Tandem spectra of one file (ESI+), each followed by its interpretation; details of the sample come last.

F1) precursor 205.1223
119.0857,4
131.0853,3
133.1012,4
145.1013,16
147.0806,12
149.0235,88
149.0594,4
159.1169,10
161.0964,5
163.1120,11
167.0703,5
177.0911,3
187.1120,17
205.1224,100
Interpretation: The ion is C13H17O2+. RT 573 s.

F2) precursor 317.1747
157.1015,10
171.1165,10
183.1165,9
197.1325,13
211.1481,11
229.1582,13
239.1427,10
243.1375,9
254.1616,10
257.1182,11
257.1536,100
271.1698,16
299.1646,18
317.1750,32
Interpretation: C19H25O4+; most likely C19H24O4 as [M+H]+. No structure assigned. Estimated probability 0.72. RT 565 s.
Fragment ions: m/z 157.1015 C12H13+ (C7H12O4 lost); m/z 171.1165 C13H15+ (C6H10O4 lost); m/z 183.1165 C14H15+ (C5H10O4 lost); m/z 197.1325 C15H17+ (C4H8O4 lost); m/z 211.1481 C16H19+ (C3H6O4 lost); m/z 257.1182 C16H17O3+ (C3H8O lost); m/z 257.1536 C17H21O2+ (C2H4O2 lost); m/z 271.1698 C18H23O2+ (CH2O2 lost); m/z 299.1646 C19H23O3+ (H2O lost); m/z 317.1750 precursor

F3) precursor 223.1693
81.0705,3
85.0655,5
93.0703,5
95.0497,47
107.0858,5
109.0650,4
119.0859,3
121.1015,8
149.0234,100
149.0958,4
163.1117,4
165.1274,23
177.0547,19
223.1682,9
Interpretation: The ion is C14H23O2+. Possibly formed in the source. Some main peaks are unassigned, so the spectrum may be mixed. RT 564 s.

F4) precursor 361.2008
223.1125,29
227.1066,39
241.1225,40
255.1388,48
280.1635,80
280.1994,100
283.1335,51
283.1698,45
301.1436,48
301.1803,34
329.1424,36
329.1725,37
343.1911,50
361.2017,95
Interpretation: C21H29O5+; most likely C21H28O5 as [M+H]+. No structure assigned. Estimated probability 0.71. RT 562 s.
Fragment ions: m/z 227.1066 C15H15O2+ (C6H14O3 lost); m/z 241.1225 C16H17O2+ (C5H12O3 lost); m/z 255.1388 C17H19O2+ (C4H10O3 lost); m/z 283.1335 C18H19O3+ (C3H10O2 lost); m/z 283.1698 C19H23O2+ (C2H6O3 lost); m/z 301.1436 C18H21O4+ (C3H8O lost); m/z 301.1803 C19H25O3+ (C2H4O2 lost); m/z 343.1911 C21H27O4+ (H2O lost); m/z 361.2017 precursor
Structure candidates for C21H28O5 [M+H]+, most likely first: sarcrassin E, COC(=O)C1=CC=C(C(C)C)CCC2=CCCC(C)(OC2=O)C(=O)CC1 0.10; not listed 0.90

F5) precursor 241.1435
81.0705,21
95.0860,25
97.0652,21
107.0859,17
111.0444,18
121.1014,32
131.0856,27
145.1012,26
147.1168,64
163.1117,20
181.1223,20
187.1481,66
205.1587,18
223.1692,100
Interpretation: The ion is C13H21O4+. Estimated probability 0.91. RT 547 s.
Fragment ions: m/z 81.0705 C6H9+ (C7H12O4 lost); m/z 95.0860 C7H11+ (C6H10O4 lost); m/z 97.0652 C6H9O+ (C7H12O3 lost); m/z 107.0859 C8H11+ (C5H10O4 lost); m/z 111.0444 C6H7O2+ (C7H14O2 lost); m/z 121.1014 C9H13+ (C4H8O4 lost); m/z 131.0856 C10H11+ (C3H10O4 lost); m/z 145.1012 C11H13+ (C2H8O4 lost); m/z 147.1168 C11H15+ (C2H6O4 lost); m/z 163.1117 C11H15O+ (C2H6O3 lost); m/z 181.1223 C11H17O2+ (C2H4O2 lost)

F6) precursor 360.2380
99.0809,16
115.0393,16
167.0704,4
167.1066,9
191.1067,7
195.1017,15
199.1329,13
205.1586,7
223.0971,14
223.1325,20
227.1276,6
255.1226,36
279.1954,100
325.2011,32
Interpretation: C18H34NO6+; most likely C18H30O6 as [M+NH4]+. No structure assigned. RT 570 s.

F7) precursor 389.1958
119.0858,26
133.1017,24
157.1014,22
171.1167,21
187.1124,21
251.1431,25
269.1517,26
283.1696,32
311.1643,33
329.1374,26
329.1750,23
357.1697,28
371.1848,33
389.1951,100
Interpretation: C22H29O6+; most likely C22H28O6 as [M+H]+. No structure assigned. Estimated probability 0.75. RT 562 s.
Fragment ions: m/z 119.0858 C9H11+; m/z 133.1017 C10H13+; m/z 157.1014 C12H13+; m/z 171.1167 C13H15+; m/z 187.1124 C13H15O+; m/z 251.1431 C18H19O+ (C4H10O5 lost); m/z 283.1696 C19H23O2+ (C3H6O4 lost); m/z 311.1643 C20H23O3+ (C2H6O3 lost); m/z 329.1750 C20H25O4+ (C2H4O2 lost); m/z 389.1951 precursor

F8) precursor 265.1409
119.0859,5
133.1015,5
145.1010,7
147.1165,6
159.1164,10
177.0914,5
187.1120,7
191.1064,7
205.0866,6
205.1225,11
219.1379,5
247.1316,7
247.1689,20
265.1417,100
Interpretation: Best ion formula, uncertain: C13H22NaO4+. Estimated probability 0.68. RT 536 s.
Fragment ions: m/z 119.0859 C9H11+ (C4H11NaO4 lost); m/z 133.1015 C10H13+ (C3H9NaO4 lost); m/z 145.1010 C11H13+ (C2H9NaO4 lost); m/z 147.1165 C11H15+ (C2H7NaO4 lost); m/z 159.1164 C12H15+ (CH7NaO4 lost); m/z 177.0914 C11H13O2+ (C2H9NaO2 lost); m/z 187.1120 C13H15O+ (H7NaO3 lost); m/z 191.1064 C12H15O2+ (CH7NaO2 lost); m/z 205.1225 C13H17O2+ (H5NaO2 lost); m/z 247.1316 C13H20NaO3+ (H2O lost); m/z 265.1417 precursor

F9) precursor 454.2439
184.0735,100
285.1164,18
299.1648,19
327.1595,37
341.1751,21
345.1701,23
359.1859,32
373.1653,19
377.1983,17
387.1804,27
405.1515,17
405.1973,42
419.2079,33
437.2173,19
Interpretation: Precursor loses H2O + NH3 to 419.2079. No confident formula. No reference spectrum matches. RT 551 s.

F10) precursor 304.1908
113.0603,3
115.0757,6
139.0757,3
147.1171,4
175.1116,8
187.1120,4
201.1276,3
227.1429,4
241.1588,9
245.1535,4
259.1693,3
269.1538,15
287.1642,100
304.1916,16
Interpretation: C18H26NO3+; most likely C18H22O3 as [M+NH4]+. No structure assigned. Estimated probability 0.87. RT 543 s.
Fragment ions: m/z 115.0757 C6H11O2+ (C12H15NO lost); m/z 175.1116 C12H15O+ (C6H11NO2 lost); m/z 227.1429 C16H19O+ (C2H7NO2 lost); m/z 241.1588 C17H21O+ (CH5NO2 lost); m/z 245.1535 C16H21O2+ (C2H5NO lost); m/z 269.1538 C18H21O2+ (H2O + NH3 lost); m/z 287.1642 C18H23O3+ (NH3 lost); m/z 304.1916 precursor

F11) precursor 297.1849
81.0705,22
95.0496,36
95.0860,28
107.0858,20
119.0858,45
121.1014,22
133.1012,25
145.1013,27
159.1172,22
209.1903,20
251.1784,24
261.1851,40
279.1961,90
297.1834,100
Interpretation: By mass alone: 159.1172 C12H15+, 145.1013 C11H13+, 133.1012 C10H13+, 121.1014 C9H13+, 119.0858 C9H11+, 107.0858 C8H11+, 95.0860 C7H11+, 95.0496 C6H7O+, 81.0705 C6H9+. No confident formula. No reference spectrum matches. RT 547 s.

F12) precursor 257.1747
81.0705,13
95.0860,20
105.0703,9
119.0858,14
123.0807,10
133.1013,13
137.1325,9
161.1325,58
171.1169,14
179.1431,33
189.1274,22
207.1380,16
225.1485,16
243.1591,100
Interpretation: A weak lead: FA 13:2;O2 methyl ester, C14H24O4, [M+H]+. Estimated probability 0.56. RT 576 s.
Fragment ions: m/z 81.0705 C6H9+ (C8H16O4 lost); m/z 95.0860 C7H11+ (C7H14O4 lost); m/z 105.0703 C8H9+ (C6H16O4 lost); m/z 119.0858 C9H11+ (C5H14O4 lost); m/z 123.0807 C8H11O+ (C6H14O3 lost); m/z 133.1013 C10H13+ (C4H12O4 lost); m/z 137.1325 C10H17+ (C4H8O4 lost); m/z 161.1325 C12H17+ (C2H8O4 lost); m/z 171.1169 C13H15+ (CH10O4 lost); m/z 179.1431 C12H19O+ (C2H6O3 lost); m/z 189.1274 C13H17O+ (CH8O3 lost); m/z 207.1380 C13H19O2+ (CH6O2 lost); m/z 225.1485 C13H21O3+ (CH4O lost); m/z 243.1591 C13H23O4+ (CH2 lost)

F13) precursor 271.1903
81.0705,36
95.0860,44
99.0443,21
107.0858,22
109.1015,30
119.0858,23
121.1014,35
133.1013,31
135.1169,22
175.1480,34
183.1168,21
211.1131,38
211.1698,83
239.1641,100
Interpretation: C15H27O4+; most likely C15H26O4 as [M+H]+. No structure assigned. Estimated probability 0.90. RT 557 s.
Fragment ions: m/z 81.0705 C6H9+ (C9H18O4 lost); m/z 95.0860 C7H11+ (C8H16O4 lost); m/z 99.0443 C5H7O2+ (C10H20O2 lost); m/z 107.0858 C8H11+ (C7H16O4 lost); m/z 109.1015 C8H13+ (C7H14O4 lost); m/z 119.0858 C9H11+ (C6H16O4 lost); m/z 121.1014 C9H13+ (C6H14O4 lost); m/z 133.1013 C10H13+ (C5H14O4 lost); m/z 135.1169 C10H15+ (C5H12O4 lost); m/z 175.1480 C13H19+ (C2H8O4 lost); m/z 183.1168 C14H15+ (CH12O4 lost); m/z 211.1698 C13H23O2+ (C2H4O2 lost); m/z 239.1641 C14H23O3+ (CH4O lost)

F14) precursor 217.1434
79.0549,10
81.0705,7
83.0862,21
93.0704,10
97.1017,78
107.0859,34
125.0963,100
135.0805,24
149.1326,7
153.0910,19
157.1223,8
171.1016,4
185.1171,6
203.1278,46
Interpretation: [M+H]+ of C11H20O4, probably Dimethyl azelate, COC(=O)CCCCCCCC(=O)OC. Likely class: Fatty Acyls. Estimated probability 0.71. RT 554 s.
Fragment ions: m/z 79.0549 C6H7+ (C5H14O4 lost); m/z 81.0705 C6H9+ (C5H12O4 lost); m/z 83.0862 C6H11+ (C5H10O4 lost); m/z 93.0704 C7H9+ (C4H12O4 lost); m/z 97.1017 C7H13+ (C4H8O4 lost); m/z 107.0859 C8H11+ (C3H10O4 lost); m/z 125.0963 C8H13O+ (C3H8O3 lost); m/z 135.0805 C9H11O+ (C2H10O3 lost); m/z 153.0910 C9H13O2+ (C2H8O2 lost); m/z 157.1223 C9H17O2+ (*CCCCCCCC(=O)OC); m/z 171.1016 C9H15O3+ (C2H6O lost); m/z 185.1171 C10H17O3+ (CH4O lost); m/z 203.1278 C10H19O4+ (CH2 lost)
Structure candidates for C11H20O4 [M+H]+, most likely first: Dimethyl azelate, COC(=O)CCCCCCCC(=O)OC 0.71; 10-Methoxy-10-oxodecanoic acid, COC(=O)CCCCCCCCC(=O)O 0.04; not listed 0.25

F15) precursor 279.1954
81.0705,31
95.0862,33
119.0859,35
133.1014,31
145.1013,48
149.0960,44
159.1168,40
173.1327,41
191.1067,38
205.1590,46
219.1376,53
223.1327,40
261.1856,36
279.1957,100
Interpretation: The ion is C17H27O3+. Estimated probability 1.00. RT 571 s.
Fragment ions: m/z 81.0705 C6H9+ (C11H18O3 lost); m/z 95.0862 C7H11+ (C10H16O3 lost); m/z 119.0859 C9H11+ (C8H16O3 lost); m/z 133.1014 C10H13+ (C7H14O3 lost); m/z 145.1013 C11H13+ (C6H14O3 lost); m/z 149.0960 C10H13O+ (C7H14O2 lost); m/z 159.1168 C12H15+ (C5H12O3 lost); m/z 173.1327 C13H17+ (C4H10O3 lost); m/z 191.1067 C12H15O2+ (C5H12O lost); m/z 205.1590 C14H21O+ (C3H6O2 lost); m/z 223.1327 C13H19O3+ (C4H8 lost); m/z 261.1856 C17H25O2+ (H2O lost); m/z 279.1957 precursor

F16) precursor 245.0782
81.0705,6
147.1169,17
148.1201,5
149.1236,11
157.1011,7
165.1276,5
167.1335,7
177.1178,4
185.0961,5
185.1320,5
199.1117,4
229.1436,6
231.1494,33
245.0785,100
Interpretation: C12H14NaO4+; most likely C12H14O4 as [M+Na]+. No structure assigned. RT 534 s.

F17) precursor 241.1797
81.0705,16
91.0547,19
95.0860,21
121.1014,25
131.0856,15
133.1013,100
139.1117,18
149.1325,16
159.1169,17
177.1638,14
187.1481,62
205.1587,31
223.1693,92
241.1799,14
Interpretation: The ion is C14H25O3+. Estimated probability 0.99. RT 554 s.
Fragment ions: m/z 81.0705 C6H9+ (C8H16O3 lost); m/z 91.0547 C7H7+ (C7H18O3 lost); m/z 95.0860 C7H11+ (C7H14O3 lost); m/z 121.1014 C9H13+ (C5H12O3 lost); m/z 131.0856 C10H11+ (C4H14O3 lost); m/z 139.1117 C9H15O+ (C5H10O2 lost); m/z 149.1325 C11H17+ (C3H8O3 lost); m/z 159.1169 C12H15+ (C2H10O3 lost); m/z 177.1638 C13H21+ (CH2O2 + H2O lost); m/z 187.1481 C14H19+ (3 H2O lost); m/z 205.1587 C14H21O+ (2 H2O lost); m/z 223.1693 C14H23O2+ (H2O lost); m/z 241.1799 precursor

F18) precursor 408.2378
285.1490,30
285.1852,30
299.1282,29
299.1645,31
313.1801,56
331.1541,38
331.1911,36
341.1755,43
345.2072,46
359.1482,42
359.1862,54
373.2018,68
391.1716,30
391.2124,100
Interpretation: Tentatively COc1c(C(C)C)c(O)c(O)c2c1C(OC)C1OC(=O)C23CCCC(C)(C)C13 or a related isomer (C22H30O6, [M+NH4]+). Estimated probability 0.52. RT 575 s.
Fragment ions: m/z 285.1852 C19H25O2+ (C3H9NO4 lost); m/z 299.1645 C19H23O3+ (C3H11NO3 lost); m/z 313.1801 C20H25O3+ (C2H9NO3 lost); m/z 331.1911 C20H27O4+ (C2H7NO2 lost); m/z 341.1755 C21H25O4+ (CH9NO2 lost); m/z 345.2072 C21H29O4+ (CH5NO2 lost); m/z 359.1862 C21H27O5+ (CH7NO lost); m/z 373.2018 C22H29O5+ (H2O + NH3 lost); m/z 391.2124 C22H31O6+ (NH3 lost)

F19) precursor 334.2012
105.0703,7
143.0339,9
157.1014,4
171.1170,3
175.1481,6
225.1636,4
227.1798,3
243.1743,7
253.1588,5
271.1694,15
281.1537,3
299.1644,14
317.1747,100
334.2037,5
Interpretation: C19H28NO4+; most likely C19H24O4 as [M+NH4]+. No structure assigned. RT 569 s.

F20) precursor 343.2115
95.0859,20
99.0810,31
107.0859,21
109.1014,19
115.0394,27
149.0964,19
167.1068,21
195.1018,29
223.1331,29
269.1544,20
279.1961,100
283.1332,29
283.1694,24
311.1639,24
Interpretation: Best ion formula, uncertain: C18H31O6+. Estimated probability 0.69. RT 571 s.
Fragment ions: m/z 95.0859 C7H11+; m/z 99.0810 C6H11O+; m/z 107.0859 C8H11+; m/z 109.1014 C8H13+; m/z 115.0394 C5H7O3+; m/z 149.0964 C10H13O+ (C8H18O5 lost); m/z 167.1068 C10H15O2+ (C8H16O4 lost); m/z 195.1018 C11H15O3+ (C7H16O3 lost); m/z 223.1331 C13H19O3+ (C5H12O3 lost); m/z 279.1961 C17H27O3+ (CH2O2 + H2O lost)

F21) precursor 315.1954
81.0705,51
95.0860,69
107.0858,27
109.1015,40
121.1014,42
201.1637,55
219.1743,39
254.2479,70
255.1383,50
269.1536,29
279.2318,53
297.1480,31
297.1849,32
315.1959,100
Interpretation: The ion is C20H27O3+. Estimated probability 1.00. RT 567 s.
Fragment ions: m/z 81.0705 C6H9+; m/z 95.0860 C7H11+; m/z 107.0858 C8H11+; m/z 109.1015 C8H13+; m/z 121.1014 C9H13+ (C11H14O3 lost); m/z 201.1637 C15H21+ (C5H6O3 lost); m/z 219.1743 C15H23O+ (C5H4O2 lost); m/z 255.1383 C17H19O2+ (C3H8O lost); m/z 269.1536 C18H21O2+ (C2H6O lost); m/z 315.1959 precursor

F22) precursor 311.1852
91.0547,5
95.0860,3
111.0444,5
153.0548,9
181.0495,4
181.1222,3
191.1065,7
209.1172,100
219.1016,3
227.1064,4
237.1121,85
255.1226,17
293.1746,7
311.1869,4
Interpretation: C17H27O5+; most likely C17H26O5 as [M+H]+. No structure assigned. Estimated probability 0.81. RT 555 s.
Fragment ions: m/z 91.0547 C7H7+; m/z 111.0444 C6H7O2+; m/z 153.0548 C8H9O3+ (C9H18O2 lost); m/z 181.0495 C9H9O4+ (C8H18O lost); m/z 191.1065 C12H15O2+ (C5H12O3 lost); m/z 209.1172 C12H17O3+ (C5H10O2 lost); m/z 237.1121 C13H17O4+ (C4H10O lost); m/z 255.1226 C13H19O5+ (C4H8 lost); m/z 311.1869 precursor

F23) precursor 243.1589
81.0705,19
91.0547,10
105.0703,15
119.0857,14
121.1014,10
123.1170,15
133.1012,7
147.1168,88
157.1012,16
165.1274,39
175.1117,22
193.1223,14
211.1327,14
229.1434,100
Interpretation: A weak lead: FA 12:2;O2 methyl ester, C13H22O4, [M+H]+. Estimated probability 0.55. RT 534 s.
Fragment ions: m/z 81.0705 C6H9+ (C7H14O4 lost); m/z 91.0547 C7H7+ (C6H16O4 lost); m/z 105.0703 C8H9+ (C5H14O4 lost); m/z 119.0857 C9H11+ (C4H12O4 lost); m/z 121.1014 C9H13+ (C4H10O4 lost); m/z 123.1170 C9H15+ (C4H8O4 lost); m/z 133.1012 C10H13+ (C3H10O4 lost); m/z 147.1168 C11H15+ (C2H8O4 lost); m/z 157.1012 C12H13+ (CH10O4 lost); m/z 165.1274 C11H17O+ (C2H6O3 lost); m/z 175.1117 C12H15O+ (CH8O3 lost); m/z 193.1223 C12H17O2+ (CH6O2 lost); m/z 211.1327 C12H19O3+ (CH4O lost); m/z 229.1434 C12H21O4+ (CH2 lost)

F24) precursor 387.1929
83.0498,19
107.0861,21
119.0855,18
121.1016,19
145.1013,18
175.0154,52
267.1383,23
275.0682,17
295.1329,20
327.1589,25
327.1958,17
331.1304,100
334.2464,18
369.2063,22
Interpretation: Best ion formula, uncertain: C21H32KO4+. Estimated probability 0.57. RT 574 s.
Fragment ions: m/z 83.0498 C5H7O+; m/z 107.0861 C8H11+; m/z 119.0855 C9H11+; m/z 121.1016 C9H13+; m/z 145.1013 C11H13+; m/z 175.0154 C8H8KO2+; m/z 275.0682 C13H16KO4+ (C8H16 lost)

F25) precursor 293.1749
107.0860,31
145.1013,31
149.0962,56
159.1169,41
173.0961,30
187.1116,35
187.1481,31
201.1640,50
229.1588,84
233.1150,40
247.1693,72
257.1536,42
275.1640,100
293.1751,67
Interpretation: C17H25O4+; most likely C17H24O4 as [M+H]+. No structure assigned. Estimated probability 0.85. RT 540 s.
Fragment ions: m/z 107.0860 C8H11+ (C9H14O4 lost); m/z 145.1013 C11H13+ (C6H12O4 lost); m/z 149.0962 C10H13O+ (C7H12O3 lost); m/z 159.1169 C12H15+ (C5H10O4 lost); m/z 173.0961 C12H13O+ (C5H12O3 lost); m/z 187.1116 C13H15O+ (C4H10O3 lost); m/z 187.1481 C14H19+ (C3H6O4 lost); m/z 201.1640 C15H21+ (C2H4O4 lost); m/z 229.1588 C16H21O+ (CH2O2 + H2O lost); m/z 247.1693 C16H23O2+ (CH2O2 lost); m/z 257.1536 C17H21O2+ (2 H2O lost); m/z 293.1751 precursor

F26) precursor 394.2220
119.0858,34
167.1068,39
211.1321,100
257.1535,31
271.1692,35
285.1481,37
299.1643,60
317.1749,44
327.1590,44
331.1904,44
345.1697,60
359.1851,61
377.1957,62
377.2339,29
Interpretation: C21H32NO6+; most likely C21H28O6 as [M+NH4]+. No structure assigned. RT 560 s.

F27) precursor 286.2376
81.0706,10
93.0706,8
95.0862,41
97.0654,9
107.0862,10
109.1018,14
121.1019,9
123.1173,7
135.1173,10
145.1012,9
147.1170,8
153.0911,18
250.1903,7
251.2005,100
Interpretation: C16H32NO3+; most likely C16H28O3 as [M+NH4]+. No structure assigned. Estimated probability 0.84. RT 547 s.
Fragment ions: m/z 81.0706 C6H9+; m/z 93.0706 C7H9+ (C9H23NO3 lost); m/z 95.0862 C7H11+ (C9H21NO3 lost); m/z 97.0654 C6H9O+ (C10H23NO2 lost); m/z 107.0862 C8H11+ (C8H21NO3 lost); m/z 109.1018 C8H13+ (C8H19NO3 lost); m/z 121.1019 C9H13+ (C7H19NO3 lost); m/z 123.1173 C9H15+ (C7H17NO3 lost); m/z 135.1173 C10H15+ (C6H17NO3 lost); m/z 145.1012 C11H13+ (C5H19NO3 lost); m/z 147.1170 C11H15+ (C5H17NO3 lost); m/z 153.0911 C9H13O2+ (C7H19NO lost); m/z 251.2005 C16H27O2+ (H2O + NH3 lost)

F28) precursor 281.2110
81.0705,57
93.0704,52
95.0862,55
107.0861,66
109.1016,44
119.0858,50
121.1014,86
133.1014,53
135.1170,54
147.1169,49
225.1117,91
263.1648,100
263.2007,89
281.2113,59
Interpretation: The ion is C17H29O3+. Estimated probability 0.96. RT 560 s.
Fragment ions: m/z 81.0705 C6H9+; m/z 93.0704 C7H9+ (C10H20O3 lost); m/z 95.0862 C7H11+ (C10H18O3 lost); m/z 107.0861 C8H11+ (C9H18O3 lost); m/z 109.1016 C8H13+ (C9H16O3 lost); m/z 119.0858 C9H11+ (C8H18O3 lost); m/z 121.1014 C9H13+ (C8H16O3 lost); m/z 133.1014 C10H13+ (C7H16O3 lost); m/z 135.1170 C10H15+ (C7H14O3 lost); m/z 147.1169 C11H15+ (C6H14O3 lost); m/z 263.2007 C17H27O2+ (H2O lost); m/z 281.2113 precursor
Structure candidates for C17H28O3 [M+H]+, most likely first: 10,11-Epoxy-7-ethyl-3,11-dimethyl-2,6-tridecadienoate, CCC(=CCCC(C)=CC(=O)O)CCC1OC1(C)CC 0.13; COC1OC2(OC)CCC3=CCCC(C)C3(C)C2C1C 0.04; not listed 0.83

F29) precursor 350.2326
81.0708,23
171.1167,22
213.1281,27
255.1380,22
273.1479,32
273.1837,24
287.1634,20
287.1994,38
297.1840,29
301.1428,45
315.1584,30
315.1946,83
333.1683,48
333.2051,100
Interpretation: Best ion formula, uncertain: C20H32NO4+. This ion alone may not settle the call. RT 572 s.

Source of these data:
Source given for the study: environmental samples
Instrument: Q Exactive
Preparation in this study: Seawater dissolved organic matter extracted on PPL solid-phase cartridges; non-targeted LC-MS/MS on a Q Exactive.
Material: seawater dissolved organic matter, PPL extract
Extract: PPL solid-phase extraction
Setting: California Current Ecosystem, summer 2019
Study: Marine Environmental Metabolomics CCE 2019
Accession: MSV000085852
